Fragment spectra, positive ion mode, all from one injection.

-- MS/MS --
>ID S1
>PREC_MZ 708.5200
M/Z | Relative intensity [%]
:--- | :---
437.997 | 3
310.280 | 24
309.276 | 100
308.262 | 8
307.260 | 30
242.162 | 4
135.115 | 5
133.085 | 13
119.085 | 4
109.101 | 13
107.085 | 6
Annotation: Tentative composition C37H74NO11+. (p = 0.66). Retention 19.3 min.
Possible structures for C37H70O11 [M+NH4]+ (probability): CCCCCCCCC=CCCCCCCCC(=O)OCCOCCOCCOCCOCCOCCOCCOCCC(=O)OCC (in silico) (0.14); something else (0.86)
Peak assignments: 309.276 C20H37O2+; 135.115 C10H15+; 109.101 C8H13+; 107.085 C8H11+

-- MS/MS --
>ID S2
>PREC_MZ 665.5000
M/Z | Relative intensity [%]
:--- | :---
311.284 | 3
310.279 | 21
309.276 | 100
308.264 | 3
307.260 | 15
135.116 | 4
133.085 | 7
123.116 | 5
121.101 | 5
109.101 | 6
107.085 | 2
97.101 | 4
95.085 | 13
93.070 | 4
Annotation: Fragments with one fitting formula: 133.085 C6H13O3+, 109.101 C8H13+, 95.085 C7H11+. Formula: undetermined. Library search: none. Retention 19.3 min.

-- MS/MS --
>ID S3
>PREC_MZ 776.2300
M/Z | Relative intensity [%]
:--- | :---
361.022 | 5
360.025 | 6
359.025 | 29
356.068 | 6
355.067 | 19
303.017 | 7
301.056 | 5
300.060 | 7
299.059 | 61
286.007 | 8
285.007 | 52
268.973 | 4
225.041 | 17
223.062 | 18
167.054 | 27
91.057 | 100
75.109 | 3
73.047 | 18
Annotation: Reads as siloxane background ion. (p = 0.95). Retention 19.3 min.

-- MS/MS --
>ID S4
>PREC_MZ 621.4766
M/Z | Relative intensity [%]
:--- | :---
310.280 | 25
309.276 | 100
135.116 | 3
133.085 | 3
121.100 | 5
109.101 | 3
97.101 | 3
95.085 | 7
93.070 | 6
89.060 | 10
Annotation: Fragments with one fitting formula: 95.085 C7H11+, 93.070 C7H9+, 89.060 C4H9O2+. Formula: undetermined. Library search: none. Retention 19.3 min.

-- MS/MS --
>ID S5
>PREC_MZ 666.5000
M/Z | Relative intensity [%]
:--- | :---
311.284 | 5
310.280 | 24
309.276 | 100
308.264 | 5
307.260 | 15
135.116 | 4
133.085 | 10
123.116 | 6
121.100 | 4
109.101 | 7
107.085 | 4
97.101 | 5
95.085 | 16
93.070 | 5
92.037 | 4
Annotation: Fragments with one fitting formula: 133.085 C6H13O3+, 123.116 C9H15+, 109.101 C8H13+, 97.101 C7H13+, 95.085 C7H11+. Formula: undetermined. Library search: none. Retention 19.3 min.

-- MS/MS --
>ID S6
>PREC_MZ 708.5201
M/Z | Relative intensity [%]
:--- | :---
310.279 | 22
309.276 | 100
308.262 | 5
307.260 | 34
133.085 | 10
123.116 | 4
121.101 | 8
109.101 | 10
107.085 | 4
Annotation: Tentative composition C37H74NO11+. Retention 19.4 min.

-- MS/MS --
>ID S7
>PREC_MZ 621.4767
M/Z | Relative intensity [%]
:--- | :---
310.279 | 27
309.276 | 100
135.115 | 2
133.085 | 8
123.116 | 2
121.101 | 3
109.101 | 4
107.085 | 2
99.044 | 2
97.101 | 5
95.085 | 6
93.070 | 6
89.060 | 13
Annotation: Fragments with one fitting formula: 97.101 C7H13+, 95.085 C7H11+, 93.070 C7H9+, 89.060 C4H9O2+. Formula: undetermined. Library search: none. Retention 19.4 min.

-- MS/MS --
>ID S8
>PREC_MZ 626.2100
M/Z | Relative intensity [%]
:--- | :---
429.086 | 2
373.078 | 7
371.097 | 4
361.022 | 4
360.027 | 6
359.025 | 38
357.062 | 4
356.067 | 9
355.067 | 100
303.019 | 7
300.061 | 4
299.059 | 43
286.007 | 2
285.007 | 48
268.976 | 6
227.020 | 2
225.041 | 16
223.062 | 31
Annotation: Reads as siloxane background ion. (p = 0.95). Retention 19.4 min.

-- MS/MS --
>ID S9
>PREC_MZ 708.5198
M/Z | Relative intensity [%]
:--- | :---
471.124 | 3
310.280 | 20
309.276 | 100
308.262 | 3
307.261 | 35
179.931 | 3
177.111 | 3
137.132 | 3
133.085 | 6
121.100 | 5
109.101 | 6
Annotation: Tentative composition C37H74NO11+. Retention 19.4 min.

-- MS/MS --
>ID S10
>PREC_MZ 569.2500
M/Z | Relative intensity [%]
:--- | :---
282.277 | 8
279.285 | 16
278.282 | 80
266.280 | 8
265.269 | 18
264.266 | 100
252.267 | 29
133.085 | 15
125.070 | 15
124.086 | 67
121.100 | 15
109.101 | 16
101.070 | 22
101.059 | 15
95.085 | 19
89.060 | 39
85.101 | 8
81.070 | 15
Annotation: Tentative composition C26H42NaO12+. The call may need more than this one scan. Some main peaks are unassigned, so the spectrum may be mixed. Retention 19.4 min.

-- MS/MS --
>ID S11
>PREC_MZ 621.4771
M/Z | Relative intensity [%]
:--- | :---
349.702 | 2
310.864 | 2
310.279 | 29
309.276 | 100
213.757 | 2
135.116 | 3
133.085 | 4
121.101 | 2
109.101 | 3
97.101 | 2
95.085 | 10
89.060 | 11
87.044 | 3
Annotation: Fragments with one fitting formula: 95.085 C7H11+, 89.060 C4H9O2+. Tentative formulas, best first: C36H65N2O6+, score 0.12. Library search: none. Retention 19.4 min.

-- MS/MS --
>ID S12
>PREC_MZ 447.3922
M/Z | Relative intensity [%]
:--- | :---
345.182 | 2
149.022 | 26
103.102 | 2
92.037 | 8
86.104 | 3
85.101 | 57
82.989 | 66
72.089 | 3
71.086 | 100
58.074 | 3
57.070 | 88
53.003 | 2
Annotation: Likely formula C26H55O3P ([M+H]+, ion C26H56O3P+). (p = 0.88). Retention 19.4 min.
Possible structures for C26H55O3P [M+H]+ (probability): ditridecyl hydrogen phosphite, CCCCCCCCCCCCCOP(O)OCCCCCCCCCCCCC (0.30); bis(11-methyldodecyl) hydrogen phosphite, CC(C)CCCCCCCCCCOP(O)OCCCCCCCCCCC(C)C (0.07); octyl bis(3,5,5-trimethylhexyl) phosphite, CCCCCCCCOP(OCCC(C)CC(C)(C)C)OCCC(C)CC(C)(C)C (0.04); decyl dioctyl phosphite, CCCCCCCCCCOP(OCCCCCCCC)OCCCCCCCC (0.04); CC(C)CCCCCCCOP(OCCCCCC(C)C)OCCCCCC(C)C (in silico) (0.03); something else (0.52)
Peak assignments: 85.101 C6H13+; 82.989 H4O3P+; 71.086 C5H11+; 57.070 C4H9+

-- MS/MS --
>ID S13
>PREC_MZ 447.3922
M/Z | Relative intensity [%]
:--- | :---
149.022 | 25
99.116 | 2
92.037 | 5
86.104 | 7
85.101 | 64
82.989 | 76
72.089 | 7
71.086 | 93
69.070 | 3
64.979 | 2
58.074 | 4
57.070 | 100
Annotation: Likely formula C26H55O3P ([M+H]+, ion C26H56O3P+). (p = 0.88). Retention 19.5 min.
Possible structures for C26H55O3P [M+H]+ (probability): ditridecyl hydrogen phosphite, CCCCCCCCCCCCCOP(O)OCCCCCCCCCCCCC (0.30); bis(11-methyldodecyl) hydrogen phosphite, CC(C)CCCCCCCCCCOP(O)OCCCCCCCCCCC(C)C (0.07); octyl bis(3,5,5-trimethylhexyl) phosphite, CCCCCCCCOP(OCCC(C)CC(C)(C)C)OCCC(C)CC(C)(C)C (0.04); decyl dioctyl phosphite, CCCCCCCCCCOP(OCCCCCCCC)OCCCCCCCC (0.04); CC(C)CCCCCCCOP(OCCCCCC(C)C)OCCCCCC(C)C (in silico) (0.03); something else (0.52)
Peak assignments: 85.101 C6H13+; 82.989 H4O3P+; 71.086 C5H11+; 57.070 C4H9+

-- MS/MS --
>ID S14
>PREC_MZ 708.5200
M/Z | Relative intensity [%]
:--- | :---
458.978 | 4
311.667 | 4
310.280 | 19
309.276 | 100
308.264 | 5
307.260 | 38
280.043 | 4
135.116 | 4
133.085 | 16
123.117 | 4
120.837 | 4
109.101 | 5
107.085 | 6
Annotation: Tentative composition C37H74NO11+. (p = 0.66). Retention 19.5 min.
Possible structures for C37H70O11 [M+NH4]+ (probability): CCCCCCCCC=CCCCCCCCC(=O)OCCOCCOCCOCCOCCOCCOCCOCCC(=O)OCC (in silico) (0.14); something else (0.86)
Peak assignments: 309.276 C20H37O2+; 109.101 C8H13+; 107.085 C8H11+

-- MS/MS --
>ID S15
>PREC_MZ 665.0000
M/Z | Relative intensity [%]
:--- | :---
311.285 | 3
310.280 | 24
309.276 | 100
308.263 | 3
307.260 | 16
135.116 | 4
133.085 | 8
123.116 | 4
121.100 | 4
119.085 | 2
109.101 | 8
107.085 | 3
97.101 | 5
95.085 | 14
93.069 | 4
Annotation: Fragments with one fitting formula: 109.101 C8H13+, 95.085 C7H11+. Formula: undetermined. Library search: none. Retention 19.5 min.

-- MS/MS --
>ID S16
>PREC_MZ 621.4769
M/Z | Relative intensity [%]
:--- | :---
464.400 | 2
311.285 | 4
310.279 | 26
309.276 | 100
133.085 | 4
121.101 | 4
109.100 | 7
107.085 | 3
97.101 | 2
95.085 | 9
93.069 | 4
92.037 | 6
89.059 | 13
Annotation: Fragments with one fitting formula: 109.100 C8H13+, 95.085 C7H11+, 89.059 C4H9O2+. Formula: undetermined. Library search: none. Retention 19.5 min.

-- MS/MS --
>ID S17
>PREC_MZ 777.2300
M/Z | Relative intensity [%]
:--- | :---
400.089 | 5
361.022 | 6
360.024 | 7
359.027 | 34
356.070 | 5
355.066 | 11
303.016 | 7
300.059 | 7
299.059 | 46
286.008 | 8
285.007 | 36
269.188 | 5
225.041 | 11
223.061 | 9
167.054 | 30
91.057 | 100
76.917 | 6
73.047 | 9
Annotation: Reads as siloxane background ion. (p = 0.95). Retention 19.5 min.

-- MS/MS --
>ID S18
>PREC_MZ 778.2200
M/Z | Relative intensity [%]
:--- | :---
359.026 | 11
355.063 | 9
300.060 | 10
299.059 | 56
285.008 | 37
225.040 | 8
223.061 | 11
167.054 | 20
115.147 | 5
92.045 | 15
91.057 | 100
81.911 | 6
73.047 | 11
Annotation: Reads as siloxane background ion. (p = 0.95). Retention 19.5 min.

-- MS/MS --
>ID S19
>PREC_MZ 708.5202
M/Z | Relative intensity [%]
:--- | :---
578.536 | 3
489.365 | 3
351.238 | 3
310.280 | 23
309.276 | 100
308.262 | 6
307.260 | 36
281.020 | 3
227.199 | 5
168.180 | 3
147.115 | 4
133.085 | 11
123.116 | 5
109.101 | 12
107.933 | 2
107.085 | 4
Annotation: Tentative composition C37H74NO11+. Retention 19.6 min.

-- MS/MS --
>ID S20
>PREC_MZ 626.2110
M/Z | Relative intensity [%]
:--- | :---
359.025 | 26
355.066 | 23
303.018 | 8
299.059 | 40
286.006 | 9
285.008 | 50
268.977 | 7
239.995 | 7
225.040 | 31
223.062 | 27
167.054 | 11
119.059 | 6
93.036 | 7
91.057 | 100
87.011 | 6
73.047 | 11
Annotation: Reads as siloxane background ion. (p = 0.95). Retention 19.6 min.

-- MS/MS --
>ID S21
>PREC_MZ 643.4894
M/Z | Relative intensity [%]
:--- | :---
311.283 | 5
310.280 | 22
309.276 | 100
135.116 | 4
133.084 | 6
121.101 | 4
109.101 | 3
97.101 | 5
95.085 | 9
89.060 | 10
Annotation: Fragments with one fitting formula: 97.101 C7H13+, 95.085 C7H11+, 89.060 C4H9O2+. Formula: undetermined. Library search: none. Retention 19.6 min.

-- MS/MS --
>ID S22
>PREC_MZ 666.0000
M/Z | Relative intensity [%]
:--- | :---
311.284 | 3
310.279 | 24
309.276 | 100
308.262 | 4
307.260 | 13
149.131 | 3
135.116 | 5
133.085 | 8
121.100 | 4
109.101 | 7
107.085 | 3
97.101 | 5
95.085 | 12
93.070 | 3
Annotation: Fragments with one fitting formula: 135.116 C10H15+, 109.101 C8H13+, 95.085 C7H11+. Formula: undetermined. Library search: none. Retention 19.6 min.

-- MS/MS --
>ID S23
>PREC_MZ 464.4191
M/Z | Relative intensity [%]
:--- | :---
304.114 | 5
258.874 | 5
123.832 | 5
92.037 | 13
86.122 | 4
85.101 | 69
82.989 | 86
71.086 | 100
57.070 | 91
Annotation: Tentative composition C26H59NO3P+. Another ion of the same compound would help confirm this. (p = 0.87). Retention 19.6 min.
Peak assignments: 85.101 C6H13+; 82.989 H4O3P+; 71.086 C5H11+; 57.070 C4H9+

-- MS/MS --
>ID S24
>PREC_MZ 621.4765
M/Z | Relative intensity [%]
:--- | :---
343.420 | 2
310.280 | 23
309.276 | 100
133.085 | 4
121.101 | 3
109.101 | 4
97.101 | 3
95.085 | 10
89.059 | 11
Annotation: Fragments with one fitting formula: 95.085 C7H11+, 89.059 C4H9O2+. Formula: undetermined. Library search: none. Retention 19.6 min.

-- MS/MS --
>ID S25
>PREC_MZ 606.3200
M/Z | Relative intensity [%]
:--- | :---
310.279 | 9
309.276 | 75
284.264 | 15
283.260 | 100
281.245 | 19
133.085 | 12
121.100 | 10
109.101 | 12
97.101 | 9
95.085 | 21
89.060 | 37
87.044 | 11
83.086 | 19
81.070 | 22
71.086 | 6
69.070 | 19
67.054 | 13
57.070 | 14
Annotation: Fragments with one fitting formula: 121.100 C9H13+, 109.101 C8H13+, 97.101 C7H13+, 95.085 C7H11+, 89.060 C4H9O2+, 87.044 C4H7O2+, 83.086 C6H11+, 81.070 C6H9+, 71.086 C5H11+, 69.070 C5H9+, 67.054 C5H7+, 57.070 C4H9+. Formula: undetermined. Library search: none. Retention 19.6 min.

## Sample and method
Organism: Theonella swinhoei
Instrument: Q Exactive
Material: whole sponge extract
Strain: yellow chemotype
Study: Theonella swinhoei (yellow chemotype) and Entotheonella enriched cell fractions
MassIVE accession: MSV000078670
